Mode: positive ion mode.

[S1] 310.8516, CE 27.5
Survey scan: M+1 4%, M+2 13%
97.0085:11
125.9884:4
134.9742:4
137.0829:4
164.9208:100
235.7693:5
Likely inorganic or metal-containing ion. This scan alone may not settle the call. Estimated probability 0.78. tR 34.6 min.

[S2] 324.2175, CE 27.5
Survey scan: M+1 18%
57.0707:23 (C4H9+)
59.0499:15 (C3H7O+)
80.0936:11
89.0604:14
97.0065:50
97.9472:12
101.0602:33 (C5H9O2+)
105.0166:12
149.0235:100 (C8H5O3+)
153.8277:11
159.8100:12
209.0814:14 (C11H13O4+)
311.7874:15
C18H30NO4+; most likely C18H26O4 as [M+NH4]+. No structure assigned. Class: Benzene and substituted derivatives. Estimated probability 0.72. tR 34.6 min.
Candidates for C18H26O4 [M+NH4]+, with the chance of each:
- 2-O-heptyl 1-O-propyl benzene-1,2-dicarboxylate, CCCCCCCOC(=O)c1ccccc1C(=O)OCCC 0.16
- CCCOC(=O)c1ccccc1C(=O)OC(C(C)C)C(C)C 0.06
- 4-O-heptyl 1-O-propyl benzene-1,4-dicarboxylate, CCCCCCCOC(=O)c1ccc(C(=O)OCCC)cc1 0.05
- 3-O-heptyl 1-O-propyl benzene-1,3-dicarboxylate, CCCCCCCOC(=O)c1cccc(C(=O)OCCC)c1 0.03
- none of these 0.70

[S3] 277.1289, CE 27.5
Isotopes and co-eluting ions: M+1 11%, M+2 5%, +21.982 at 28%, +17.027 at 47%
57.9803:4
73.9466:4
86.8721:4
97.0054:6
97.0081:8
127.9994:4
133.0498:7 (C5H9O4+)
157.0500:100 (C7H9O4+)
159.8348:4
178.2118:4
213.0651:4
217.1073:7 (C10H17O5+)
232.0673:4
Tentatively Triethyl citrate, CCOC(=O)CC(O)(CC(=O)OCC)C(=O)OCC (C12H20O7, [M+H]+). This scan alone may not settle the call. Estimated probability 0.67. tR 34.6 min.
Candidates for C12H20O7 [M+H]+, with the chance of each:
- Triethyl citrate, CCOC(=O)CC(O)(CC(=O)OCC)C(=O)OCC 0.67
- diethyl 3-hydroxy-3-(2-methoxyacetyl)pentanedioate, CCOC(=O)CC(O)(CC(=O)OCC)C(=O)COC 0.04
- none of these 0.29

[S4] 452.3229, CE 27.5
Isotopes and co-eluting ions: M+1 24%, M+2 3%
89.0604:56 (C4H9O2+)
97.0077:11
101.0966:10 (C6H13O+)
107.0708:14 (C4H11O3+)
111.0447:13 (C6H7O2+)
145.1226:93 (C8H17O2+)
149.1176:10 (C7H17O3+)
155.0706:74 (C8H11O3+)
157.0864:19 (C8H13O3+)
163.1331:100 (C8H19O3+)
164.9209:10
173.0813:17 (C8H13O4+)
217.1074:34 (C10H17O5+)
255.1599:14
261.1337:11
287.8925:5
317.1967:39
340.8046:5
384.7949:6
Tentatively Bis[2-(2-butoxyethoxy)ethyl] hexandioate, CCCCOCCOCCOC(=O)CCCCC(=O)OCCOCCOCCCC (C22H42O8, [M+NH4]+). Estimated probability 0.69. tR 34.6 min.
Candidates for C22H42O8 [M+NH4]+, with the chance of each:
- Bis[2-(2-butoxyethoxy)ethyl] hexandioate, CCCCOCCOCCOC(=O)CCCCC(=O)OCCOCCOCCCC 0.69
- none of these 0.31

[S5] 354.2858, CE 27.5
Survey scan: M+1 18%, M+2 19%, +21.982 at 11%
55.9392:8
59.0500:14 (C3H7O+)
82.9454:7
87.0447:20 (C4H7O2+)
92.0868:7
96.8981:7
97.0065:20
100.9829:7
101.0602:10 (C5H9O2+)
103.0759:100 (C5H11O2+)
164.9209:11
209.1903:8 (C14H25O+)
234.1736:7
290.7883:8
336.6811:9
Tentatively CCCCOCCOCCOCOCCOCCOCCCC (C17H36O6, [M+NH4]+). This scan alone may not settle the call. Estimated probability 0.56. tR 34.6 min.
Candidates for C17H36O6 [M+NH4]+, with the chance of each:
- CCCCOCCOCCOCOCCOCCOCCCC 0.56
- none of these 0.44

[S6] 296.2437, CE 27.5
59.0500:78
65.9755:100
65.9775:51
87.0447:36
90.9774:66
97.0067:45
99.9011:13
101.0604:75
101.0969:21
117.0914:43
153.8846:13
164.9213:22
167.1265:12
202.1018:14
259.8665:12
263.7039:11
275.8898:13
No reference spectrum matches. No formula scored well. By mass alone: 87.0447 C4H7O2+, 59.0500 C3H7O+. The spectrum may be mixed. tR 34.6 min.

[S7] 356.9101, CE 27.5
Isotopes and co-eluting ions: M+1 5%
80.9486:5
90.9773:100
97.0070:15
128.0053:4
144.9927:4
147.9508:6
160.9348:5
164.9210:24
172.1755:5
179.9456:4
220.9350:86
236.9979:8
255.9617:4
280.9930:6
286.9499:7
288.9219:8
Likely inorganic or metal-containing ion. Estimated probability 0.80. tR 34.6 min.

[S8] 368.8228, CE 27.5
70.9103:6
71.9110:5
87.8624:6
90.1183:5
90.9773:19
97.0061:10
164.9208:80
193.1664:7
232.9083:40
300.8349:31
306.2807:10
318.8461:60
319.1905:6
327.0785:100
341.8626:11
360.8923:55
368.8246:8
Likely inorganic or metal-containing ion. Estimated probability 0.80. The spectrum may be mixed. tR 34.6 min.

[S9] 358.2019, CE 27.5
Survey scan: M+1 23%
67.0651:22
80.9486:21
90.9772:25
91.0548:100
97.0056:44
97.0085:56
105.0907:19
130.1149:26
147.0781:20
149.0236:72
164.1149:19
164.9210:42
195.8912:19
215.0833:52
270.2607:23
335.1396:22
Tentative composition C21H28NO4+. This scan alone may not settle the call. Some main peaks are unassigned, so the spectrum may be mixed. tR 34.6 min.

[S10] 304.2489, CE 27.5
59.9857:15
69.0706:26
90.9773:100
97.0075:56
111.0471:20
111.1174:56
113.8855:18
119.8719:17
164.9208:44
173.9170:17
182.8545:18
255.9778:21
Tentative composition C16H34NO4+. This scan alone may not settle the call. Some main peaks are unassigned, so the spectrum may be mixed. The spectrum may be mixed. tR 34.6 min.

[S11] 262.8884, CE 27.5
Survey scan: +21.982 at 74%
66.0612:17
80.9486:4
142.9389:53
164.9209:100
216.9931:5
Likely inorganic or metal-containing ion. Estimated probability 0.80. tR 34.6 min.

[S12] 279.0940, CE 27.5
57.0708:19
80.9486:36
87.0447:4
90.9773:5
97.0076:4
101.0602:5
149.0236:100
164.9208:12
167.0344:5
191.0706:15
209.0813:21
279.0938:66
Tentative composition C18H16OP+. Some main peaks are unassigned, so the spectrum may be mixed. The spectrum may be mixed. tR 34.6 min.

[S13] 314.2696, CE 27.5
73.0335:9
91.0549:100 (C7H7+)
92.0583:46
97.0061:22
121.1092:12
123.0816:9 (C8H11O+)
149.0237:31
150.0270:17
164.9215:10
177.0998:10
233.8157:9
279.2327:44 (C18H31O2+)
311.8824:9
Tentatively the lipid FA 18:2;O (C18H32O3, [M+NH4]+). Estimated probability 0.52. The spectrum may be mixed. tR 34.6 min.

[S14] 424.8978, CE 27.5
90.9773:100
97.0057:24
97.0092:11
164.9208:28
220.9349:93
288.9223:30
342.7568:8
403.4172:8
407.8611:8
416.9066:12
Likely inorganic or metal-containing ion. This scan alone may not settle the call. Estimated probability 0.78. The spectrum may be mixed. tR 34.6 min.

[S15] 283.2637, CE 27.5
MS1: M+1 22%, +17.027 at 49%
57.0707:12 (C4H9+)
67.0551:12 (C5H7+)
69.0707:21 (C5H9+)
81.0706:29 (C6H9+)
83.0863:18 (C6H11+)
89.0603:25
95.0861:47 (C7H11+)
97.0051:15
97.0081:33
97.1017:17 (C7H13+)
107.0861:16 (C8H11+)
109.1016:44 (C8H13+)
113.0966:9 (C7H13O+)
114.9616:12
121.1015:18 (C9H13+)
123.1174:12 (C9H15+)
130.9461:8
133.0864:14
134.0348:8
135.1174:16 (C10H15+)
149.1176:9
149.1328:19 (C11H17+)
151.1485:10 (C11H19+)
164.9212:19
171.0246:13
218.8322:8
265.2528:9 (C18H33O+)
283.2635:100 (C18H35O2+ (precursor))
C18H35O2+; most likely C18H34O2 as [M+H]+. No structure assigned. Estimated probability 0.74. tR 34.6 min.

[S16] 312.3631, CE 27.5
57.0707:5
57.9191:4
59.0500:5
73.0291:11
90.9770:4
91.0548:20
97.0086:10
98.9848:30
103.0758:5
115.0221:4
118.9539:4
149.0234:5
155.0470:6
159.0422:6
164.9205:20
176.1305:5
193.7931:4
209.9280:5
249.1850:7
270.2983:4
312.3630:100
Tentative composition C21H46N+. The call may need more than this one scan. The spectrum may be mixed. tR 34.6 min.

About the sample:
Source: Homo sapiens
Acquired on: Thermo Q Exactive Orbitrap
This injection: method: hexane phase; reversed phase C18; positive mode; treatment: adipogenic differentiation cocktail; extract: hexane phase; material: Adipocyte spheroids; strain: TERT-hWA; time: day 12
Study: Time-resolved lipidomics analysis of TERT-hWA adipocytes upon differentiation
